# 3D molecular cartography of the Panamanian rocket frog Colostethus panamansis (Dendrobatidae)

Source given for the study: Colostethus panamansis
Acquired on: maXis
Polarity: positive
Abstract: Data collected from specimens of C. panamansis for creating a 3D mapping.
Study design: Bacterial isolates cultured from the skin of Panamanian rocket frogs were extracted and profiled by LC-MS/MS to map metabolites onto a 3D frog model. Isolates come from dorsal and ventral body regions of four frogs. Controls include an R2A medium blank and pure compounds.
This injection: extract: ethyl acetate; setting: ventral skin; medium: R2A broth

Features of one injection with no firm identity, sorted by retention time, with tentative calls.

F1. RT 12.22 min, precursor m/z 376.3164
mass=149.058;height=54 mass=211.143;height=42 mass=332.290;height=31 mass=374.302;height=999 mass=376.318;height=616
Tentative formulas, best first: C19H42N3O4+ (score 0.17, explains 69%).

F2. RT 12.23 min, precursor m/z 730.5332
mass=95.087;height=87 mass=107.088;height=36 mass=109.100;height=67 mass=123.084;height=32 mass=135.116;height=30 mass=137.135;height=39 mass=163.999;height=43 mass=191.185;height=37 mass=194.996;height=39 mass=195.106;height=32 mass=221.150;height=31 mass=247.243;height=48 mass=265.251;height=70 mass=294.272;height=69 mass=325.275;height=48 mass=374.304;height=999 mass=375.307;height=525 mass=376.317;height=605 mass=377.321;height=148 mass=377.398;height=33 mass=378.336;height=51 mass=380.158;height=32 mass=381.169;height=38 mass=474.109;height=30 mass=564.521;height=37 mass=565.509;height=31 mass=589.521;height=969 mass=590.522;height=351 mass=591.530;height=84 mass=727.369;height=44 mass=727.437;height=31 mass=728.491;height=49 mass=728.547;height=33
Likely formula C40H76NO8P ([M+H]+, ion C40H77NO8P+). Class: Glycerophospholipids. Confidence 0.75.
Assigned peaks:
  589.521 C38H69O4+
  378.336 C24H44NO2+
  374.304 C24H40NO2+
  325.275 C20H37O3+
  265.251 C18H33O+
  247.243 C18H31+
  109.100 C8H13+
  95.087 C7H11+

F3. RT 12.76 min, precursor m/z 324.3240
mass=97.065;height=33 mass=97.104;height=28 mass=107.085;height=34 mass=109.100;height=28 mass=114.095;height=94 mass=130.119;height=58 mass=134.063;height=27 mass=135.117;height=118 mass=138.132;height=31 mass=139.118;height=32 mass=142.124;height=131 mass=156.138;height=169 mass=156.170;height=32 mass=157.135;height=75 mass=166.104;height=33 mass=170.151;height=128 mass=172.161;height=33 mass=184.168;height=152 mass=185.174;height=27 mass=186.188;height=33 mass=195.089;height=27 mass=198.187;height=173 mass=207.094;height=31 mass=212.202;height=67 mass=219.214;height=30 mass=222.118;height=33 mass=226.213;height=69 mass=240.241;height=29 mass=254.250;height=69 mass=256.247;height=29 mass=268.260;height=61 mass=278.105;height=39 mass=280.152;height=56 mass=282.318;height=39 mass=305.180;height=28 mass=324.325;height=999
Tentatively amylamine-C16:1, CCCCCCC=CCCCCCCCC(=O)NCCCCC or a related isomer (C21H41NO, [M+H]+).

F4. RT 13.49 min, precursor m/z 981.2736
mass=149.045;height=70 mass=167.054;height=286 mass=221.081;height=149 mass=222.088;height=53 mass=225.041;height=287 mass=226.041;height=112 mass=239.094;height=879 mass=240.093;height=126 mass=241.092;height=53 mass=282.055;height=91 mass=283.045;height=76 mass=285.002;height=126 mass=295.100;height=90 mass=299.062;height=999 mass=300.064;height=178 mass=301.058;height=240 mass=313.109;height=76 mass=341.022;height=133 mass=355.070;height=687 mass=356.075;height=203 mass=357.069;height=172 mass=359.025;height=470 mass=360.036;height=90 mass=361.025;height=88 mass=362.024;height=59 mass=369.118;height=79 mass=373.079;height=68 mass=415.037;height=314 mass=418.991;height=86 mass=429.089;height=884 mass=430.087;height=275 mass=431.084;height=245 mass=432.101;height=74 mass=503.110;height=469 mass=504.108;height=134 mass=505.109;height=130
Reads as siloxane background ion. Confidence 0.95.

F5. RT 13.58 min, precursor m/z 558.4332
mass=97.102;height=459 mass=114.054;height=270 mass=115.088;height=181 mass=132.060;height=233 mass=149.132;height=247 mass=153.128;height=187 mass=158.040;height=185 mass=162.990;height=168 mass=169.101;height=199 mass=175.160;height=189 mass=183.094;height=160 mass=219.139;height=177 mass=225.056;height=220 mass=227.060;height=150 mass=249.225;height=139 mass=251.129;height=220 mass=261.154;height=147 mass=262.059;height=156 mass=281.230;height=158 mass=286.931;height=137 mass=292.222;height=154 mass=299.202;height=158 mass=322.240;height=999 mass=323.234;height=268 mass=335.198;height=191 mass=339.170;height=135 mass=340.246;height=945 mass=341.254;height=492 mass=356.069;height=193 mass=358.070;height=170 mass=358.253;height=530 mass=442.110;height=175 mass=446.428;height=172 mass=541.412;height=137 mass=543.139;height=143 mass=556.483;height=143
By mass alone: 115.088 C5H11N2O+, 97.102 C7H13+.

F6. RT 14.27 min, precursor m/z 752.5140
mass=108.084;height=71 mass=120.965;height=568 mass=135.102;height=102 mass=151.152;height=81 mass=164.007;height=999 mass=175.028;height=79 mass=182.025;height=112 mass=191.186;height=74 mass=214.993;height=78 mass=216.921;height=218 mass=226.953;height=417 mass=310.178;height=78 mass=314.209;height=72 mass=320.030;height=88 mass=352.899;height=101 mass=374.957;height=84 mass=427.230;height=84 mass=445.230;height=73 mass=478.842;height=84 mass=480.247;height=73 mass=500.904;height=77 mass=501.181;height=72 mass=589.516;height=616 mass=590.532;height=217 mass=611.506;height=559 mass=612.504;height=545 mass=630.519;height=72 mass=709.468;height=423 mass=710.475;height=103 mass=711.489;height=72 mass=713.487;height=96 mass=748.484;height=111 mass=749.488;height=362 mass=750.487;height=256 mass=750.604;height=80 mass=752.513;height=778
Tentative composition C40H76NNaO8P+. This ion alone may not settle the call. Confidence 0.57.
Assigned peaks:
  752.513 precursor
  710.475 C37H70NNaO8P+ loss of C3H6
  480.247 C23H40NNaO6P+
  164.007 C2H8NNaO4P+
  135.102 C6H15O3+

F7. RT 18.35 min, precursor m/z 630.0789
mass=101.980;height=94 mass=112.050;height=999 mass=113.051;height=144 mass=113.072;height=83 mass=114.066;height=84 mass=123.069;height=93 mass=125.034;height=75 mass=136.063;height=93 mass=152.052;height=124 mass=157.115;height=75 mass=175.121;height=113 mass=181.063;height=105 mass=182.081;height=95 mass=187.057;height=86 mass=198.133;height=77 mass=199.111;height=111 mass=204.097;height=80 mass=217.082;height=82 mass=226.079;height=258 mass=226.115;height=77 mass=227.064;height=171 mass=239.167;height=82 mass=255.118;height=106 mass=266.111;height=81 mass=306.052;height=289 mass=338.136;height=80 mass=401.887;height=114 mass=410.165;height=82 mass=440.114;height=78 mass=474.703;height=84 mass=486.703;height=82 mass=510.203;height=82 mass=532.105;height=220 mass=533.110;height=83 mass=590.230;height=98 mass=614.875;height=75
Neutral losses: H3PO4 to 532.105. By mass alone: 113.072 C5H9N2O+.

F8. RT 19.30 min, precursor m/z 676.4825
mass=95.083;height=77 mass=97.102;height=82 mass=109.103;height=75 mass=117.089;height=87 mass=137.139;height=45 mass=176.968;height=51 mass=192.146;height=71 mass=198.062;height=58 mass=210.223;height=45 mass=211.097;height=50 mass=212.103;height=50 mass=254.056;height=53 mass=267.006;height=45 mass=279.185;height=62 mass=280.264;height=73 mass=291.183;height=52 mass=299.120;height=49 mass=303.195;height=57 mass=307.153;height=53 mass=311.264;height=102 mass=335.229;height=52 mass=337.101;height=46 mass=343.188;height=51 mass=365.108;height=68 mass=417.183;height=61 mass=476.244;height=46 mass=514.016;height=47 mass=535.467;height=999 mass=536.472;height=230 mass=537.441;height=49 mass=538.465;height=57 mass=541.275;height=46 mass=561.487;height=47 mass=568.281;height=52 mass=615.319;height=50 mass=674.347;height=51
Neutral losses: C2H8NO4P to 535.467. By mass alone: 109.103 C8H13+, 97.102 C7H13+.

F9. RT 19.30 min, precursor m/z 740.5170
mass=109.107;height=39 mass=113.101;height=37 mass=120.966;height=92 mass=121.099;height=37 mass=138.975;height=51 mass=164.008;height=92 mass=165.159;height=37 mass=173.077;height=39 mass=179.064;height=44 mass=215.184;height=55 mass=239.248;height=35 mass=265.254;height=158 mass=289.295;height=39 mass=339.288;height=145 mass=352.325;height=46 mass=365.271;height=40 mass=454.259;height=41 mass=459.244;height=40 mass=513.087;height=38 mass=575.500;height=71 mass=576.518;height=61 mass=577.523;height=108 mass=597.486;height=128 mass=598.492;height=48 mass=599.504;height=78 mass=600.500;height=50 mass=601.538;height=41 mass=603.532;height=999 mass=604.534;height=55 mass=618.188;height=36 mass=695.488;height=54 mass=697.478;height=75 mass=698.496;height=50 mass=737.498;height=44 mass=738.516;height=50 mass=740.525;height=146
Tentatively the lipid PE 34:1 (C39H76NO8P, [M+Na]+). This ion alone may not settle the call. Confidence 0.65.
Assigned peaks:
  740.525 precursor
  697.478 C37H71NaO8P+ loss of C2H5N
  603.532 C37H72NaO4+
  599.504 C37H68NaO4+
  459.244 C21H41NaO7P+
  365.271 C22H37O4+
  265.254 C18H33O+
  164.008 C2H8NNaO4P+

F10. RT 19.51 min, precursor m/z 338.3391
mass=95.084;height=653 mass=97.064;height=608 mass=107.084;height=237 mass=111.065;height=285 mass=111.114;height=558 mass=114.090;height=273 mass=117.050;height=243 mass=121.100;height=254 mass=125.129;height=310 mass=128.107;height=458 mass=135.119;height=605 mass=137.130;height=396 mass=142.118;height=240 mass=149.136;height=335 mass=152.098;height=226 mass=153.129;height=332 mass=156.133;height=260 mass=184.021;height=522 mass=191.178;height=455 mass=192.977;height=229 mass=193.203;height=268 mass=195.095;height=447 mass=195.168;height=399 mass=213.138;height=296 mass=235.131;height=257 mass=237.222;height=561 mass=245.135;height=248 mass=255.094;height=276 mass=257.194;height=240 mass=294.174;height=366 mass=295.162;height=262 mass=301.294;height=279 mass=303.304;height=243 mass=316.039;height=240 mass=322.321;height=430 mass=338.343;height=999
The ion is C22H44NO+. A better scan would help confirm this. Some main peaks are unassigned, so the spectrum may be mixed.
